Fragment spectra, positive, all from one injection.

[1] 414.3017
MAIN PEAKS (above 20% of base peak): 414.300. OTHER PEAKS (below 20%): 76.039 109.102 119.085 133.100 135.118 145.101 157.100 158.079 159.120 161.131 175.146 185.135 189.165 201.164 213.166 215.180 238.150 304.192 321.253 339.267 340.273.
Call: Ion formula C26H40NO3+; adduct and structure open. A better scan would help confirm this. RT = 293 s

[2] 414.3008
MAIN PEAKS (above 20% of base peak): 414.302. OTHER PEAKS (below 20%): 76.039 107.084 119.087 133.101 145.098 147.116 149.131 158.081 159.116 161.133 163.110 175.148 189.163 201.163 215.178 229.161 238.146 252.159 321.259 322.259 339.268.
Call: Ion formula C26H40NO3+; adduct and structure open. A better scan would help confirm this. RT = 294 s

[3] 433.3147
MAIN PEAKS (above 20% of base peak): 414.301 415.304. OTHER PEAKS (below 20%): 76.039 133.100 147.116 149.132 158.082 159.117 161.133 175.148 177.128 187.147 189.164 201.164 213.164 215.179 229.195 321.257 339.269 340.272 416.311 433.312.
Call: Ion formula C23H45O7+; adduct and structure open. Possibly formed in the source. RT = 294 s

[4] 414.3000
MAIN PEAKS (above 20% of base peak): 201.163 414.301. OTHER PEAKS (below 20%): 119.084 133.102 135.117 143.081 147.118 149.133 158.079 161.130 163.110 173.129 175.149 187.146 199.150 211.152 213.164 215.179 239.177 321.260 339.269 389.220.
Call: Ion formula C26H40NO3+; adduct and structure open. Possibly formed in the source. RT = 294 s

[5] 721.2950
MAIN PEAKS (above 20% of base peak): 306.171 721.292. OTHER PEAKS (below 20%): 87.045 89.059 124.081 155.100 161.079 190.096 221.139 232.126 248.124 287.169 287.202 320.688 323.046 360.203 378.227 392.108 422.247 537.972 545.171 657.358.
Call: By mass alone: 89.059 C4H9O2+. Formula: undetermined. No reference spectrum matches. RT = 296 s

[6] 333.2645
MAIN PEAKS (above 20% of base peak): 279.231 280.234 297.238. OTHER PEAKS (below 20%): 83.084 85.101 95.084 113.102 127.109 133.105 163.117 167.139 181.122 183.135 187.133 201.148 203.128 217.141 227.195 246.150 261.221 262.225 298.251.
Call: Likely formula C18H36O5 ([M+H]+, ion C18H37O5+). Confidence 0.74. RT = 296 s.
Fragment ions: 279.231 = C18H31O2+ (loss of 3 H2O) | 261.221 = C18H29O+ (loss of H8O4) | 201.148 = C11H21O3+ (loss of C7H16O2) | 187.133 = C10H19O3+ (loss of C8H18O2) | 181.122 = C11H17O2+ (loss of C7H20O3) | 85.101 = C6H13+
Chance of each structure for C18H36O5 [M+H]+: Isophloionolic acid, O=C(O)CCCCCCCC(O)C(O)CCCCCCCCO (0.14) | 9,10,13-trihydroxystearic acid, CCCCCC(O)CCC(O)C(O)CCCCCCCC(=O)O (0.05) | 9,10,12-trihydroxyoctadecanoic acid, CCCCCCC(O)CC(O)C(O)CCCCCCCC(=O)O (0.05) | other (0.76)

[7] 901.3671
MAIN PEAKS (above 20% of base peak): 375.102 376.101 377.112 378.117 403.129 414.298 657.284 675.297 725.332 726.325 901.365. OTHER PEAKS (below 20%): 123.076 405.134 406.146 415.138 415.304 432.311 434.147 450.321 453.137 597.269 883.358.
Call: Precursor loses H2O to 883.358, C6H8O6 to 725.332. Formula: undetermined. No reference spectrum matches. RT = 296 s

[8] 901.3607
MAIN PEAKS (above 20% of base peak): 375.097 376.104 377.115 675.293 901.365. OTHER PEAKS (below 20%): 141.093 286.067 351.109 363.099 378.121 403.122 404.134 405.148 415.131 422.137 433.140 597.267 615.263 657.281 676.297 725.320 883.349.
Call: Precursor loses H2O to 883.349. Formula: undetermined. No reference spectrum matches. RT = 301 s

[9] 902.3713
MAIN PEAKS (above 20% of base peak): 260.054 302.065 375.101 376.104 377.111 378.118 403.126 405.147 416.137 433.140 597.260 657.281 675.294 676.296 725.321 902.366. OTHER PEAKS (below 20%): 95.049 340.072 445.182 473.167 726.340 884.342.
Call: Precursor loses C6H8O6 to 726.340. By mass alone: 95.049 C6H7O+. Formula: undetermined. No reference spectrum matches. RT = 303 s

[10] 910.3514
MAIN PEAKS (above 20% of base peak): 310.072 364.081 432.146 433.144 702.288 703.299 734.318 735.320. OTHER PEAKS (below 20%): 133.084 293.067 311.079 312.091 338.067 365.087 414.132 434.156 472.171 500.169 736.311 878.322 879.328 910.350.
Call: Precursor loses CH4O to 878.322, C6H8O6 to 734.318. Formula: undetermined. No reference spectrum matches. RT = 305 s

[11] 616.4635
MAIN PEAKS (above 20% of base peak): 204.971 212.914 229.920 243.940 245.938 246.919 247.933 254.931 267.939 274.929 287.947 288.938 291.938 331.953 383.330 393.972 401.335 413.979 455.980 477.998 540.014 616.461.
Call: Tentative composition C30H66NO11+. A better scan would help confirm this. Some main peaks are unassigned, so the spectrum may be mixed. RT = 306 s

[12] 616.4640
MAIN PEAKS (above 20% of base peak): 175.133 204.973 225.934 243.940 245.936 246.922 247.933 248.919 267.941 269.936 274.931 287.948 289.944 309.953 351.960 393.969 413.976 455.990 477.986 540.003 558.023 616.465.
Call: Tentative composition C30H66NO11+. A better scan would help confirm this. Some main peaks are unassigned, so the spectrum may be mixed. RT = 307 s

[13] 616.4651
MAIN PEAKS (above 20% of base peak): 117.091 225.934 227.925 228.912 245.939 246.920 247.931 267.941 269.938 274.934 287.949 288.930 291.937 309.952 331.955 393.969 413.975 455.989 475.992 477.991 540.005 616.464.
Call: Tentative composition C30H66NO11+. A better scan would help confirm this. Some main peaks are unassigned, so the spectrum may be mixed. RT = 309 s

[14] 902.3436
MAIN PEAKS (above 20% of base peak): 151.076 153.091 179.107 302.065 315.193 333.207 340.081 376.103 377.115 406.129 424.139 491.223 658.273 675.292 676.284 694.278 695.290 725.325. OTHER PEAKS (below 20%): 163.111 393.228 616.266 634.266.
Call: Likely formula C44H55NO19 ([M+H]+, ion C44H56NO19+). Confidence 0.89. RT = 309 s.
Fragment ions: 725.325 = C35H51NO15+• | 695.290 = C34H47O15+ | 676.284 = C38H44O11+• | 675.292 = C42H43O8+ | 658.273 = C38H42O10+• | 634.266 = C35H40NO10+ | 424.139 = C23H22NO7+ | 406.129 = C23H20NO6+ | 393.228 = C22H33O6+ | 377.115 = C26H17O3+ | 376.103 = C18H18NO8+ | 340.081 = C18H14NO6+ | 333.207 = C23H27NO+• | 302.065 = C15H12NO6+ | 179.107 = C11H15O2+ | 163.111 = C11H15O+ | 153.091 = C9H13O2+ | 151.076 = C9H11O2+

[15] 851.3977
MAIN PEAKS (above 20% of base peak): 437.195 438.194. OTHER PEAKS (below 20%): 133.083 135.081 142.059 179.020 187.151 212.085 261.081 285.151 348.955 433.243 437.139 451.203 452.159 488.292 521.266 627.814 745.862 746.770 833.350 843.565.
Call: Tentative composition C48H60NaO12+. A better scan would help confirm this. Confidence 0.77. RT = 319 s.
Fragment ions: 438.194 = C31H27NaO+• | 437.195 = C26H29O6+ | 433.243 = C21H37O9+ | 261.081 = C7H17O10+

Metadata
Source: Homo sapiens
MS platform: maXis
Preparation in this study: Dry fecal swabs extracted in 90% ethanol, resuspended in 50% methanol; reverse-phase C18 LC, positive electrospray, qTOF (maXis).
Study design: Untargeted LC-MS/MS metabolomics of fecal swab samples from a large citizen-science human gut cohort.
Material: feces
Clinical group: unhealthy (not otherwise specified)
Extract: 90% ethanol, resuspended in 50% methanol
Dataset: AmericanGut3K dataset
